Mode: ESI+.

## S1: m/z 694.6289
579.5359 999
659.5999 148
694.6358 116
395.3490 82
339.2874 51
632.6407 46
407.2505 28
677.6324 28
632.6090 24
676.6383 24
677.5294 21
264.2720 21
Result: Reads as inorganic or metal-containing ion. Retention time: 537 s.

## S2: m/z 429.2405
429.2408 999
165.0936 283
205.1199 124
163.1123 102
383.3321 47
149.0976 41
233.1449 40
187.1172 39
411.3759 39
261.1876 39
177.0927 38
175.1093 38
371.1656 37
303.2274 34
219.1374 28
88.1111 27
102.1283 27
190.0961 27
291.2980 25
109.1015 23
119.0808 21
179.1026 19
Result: Fragments with one fitting formula: 163.1123 C11H15O+, 119.0808 C4H11N2O2+, 109.1015 C8H13+, 102.1283 C6H16N+, 88.1111 C5H14N+. Retention time: 549 s.

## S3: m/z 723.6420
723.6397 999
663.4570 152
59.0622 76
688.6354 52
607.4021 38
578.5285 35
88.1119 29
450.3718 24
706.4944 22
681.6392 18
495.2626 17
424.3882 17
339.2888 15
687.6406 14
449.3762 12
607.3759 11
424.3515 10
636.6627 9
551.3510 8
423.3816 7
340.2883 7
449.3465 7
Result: Tentative composition C47H83N2O3+. Another ion of the same compound would help confirm this. Retention time: 558 s.

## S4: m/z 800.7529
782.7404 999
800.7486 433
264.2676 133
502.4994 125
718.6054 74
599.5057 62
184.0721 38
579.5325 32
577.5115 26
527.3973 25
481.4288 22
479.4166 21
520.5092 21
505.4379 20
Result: C52H98NO4+; most likely C52H97NO4 as [M+H]+. No structure assigned. Retention time: 567 s.
Assigned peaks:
264.2676: C18H34N+
502.4994: C34H64NO+
782.7404: C52H96NO3+ loss of H2O
800.7486: C52H98NO4+ precursor
Ranked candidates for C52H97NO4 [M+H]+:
CCCCCC=CCC=CCCCCCCCC(=O)OCC(NC(=O)CCCCCCCCCCCCCCC)C(O)C=CCCCCCCCCCCCCC (in silico) (0.18)
something else (0.82)

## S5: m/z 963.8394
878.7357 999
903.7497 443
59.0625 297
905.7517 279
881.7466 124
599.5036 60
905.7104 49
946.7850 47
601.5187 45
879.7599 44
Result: Tentative composition C63H111O6+. Another ion of the same compound would help confirm this. Retention time: 615 s.
Assigned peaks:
599.5036: C39H67O4+
601.5187: C39H69O4+
878.7357: C57H98O6+•
879.7599: C61H99O3+ loss of C2H12O3
905.7517: C59H101O6+ loss of C4H10

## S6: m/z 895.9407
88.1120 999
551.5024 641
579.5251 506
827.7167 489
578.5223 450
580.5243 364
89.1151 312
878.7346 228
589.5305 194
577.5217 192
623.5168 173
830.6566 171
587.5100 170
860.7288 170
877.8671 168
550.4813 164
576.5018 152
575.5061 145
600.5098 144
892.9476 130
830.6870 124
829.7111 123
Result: Fragments with one fitting formula: 88.1120 C5H14N+. Retention time: 618 s.

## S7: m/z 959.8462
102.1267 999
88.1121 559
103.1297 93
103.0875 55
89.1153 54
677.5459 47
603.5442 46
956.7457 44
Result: Fragments with one fitting formula: 103.0875 C4H11N2O+, 102.1267 C6H16N+, 88.1121 C5H14N+. Retention time: 629 s.

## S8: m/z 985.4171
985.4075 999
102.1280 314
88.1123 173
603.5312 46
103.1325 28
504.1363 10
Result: Fragments with one fitting formula: 102.1280 C6H16N+, 88.1123 C5H14N+. Retention time: 630 s.

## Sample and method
Run type: pooled QC
Method: positive mode QTOF
Title: Metabolomics Workbench ST000677 - GNPS - Nonalcoholic steatohepatitis (NASH) changes with S.Q. Leptin administrations
Tags: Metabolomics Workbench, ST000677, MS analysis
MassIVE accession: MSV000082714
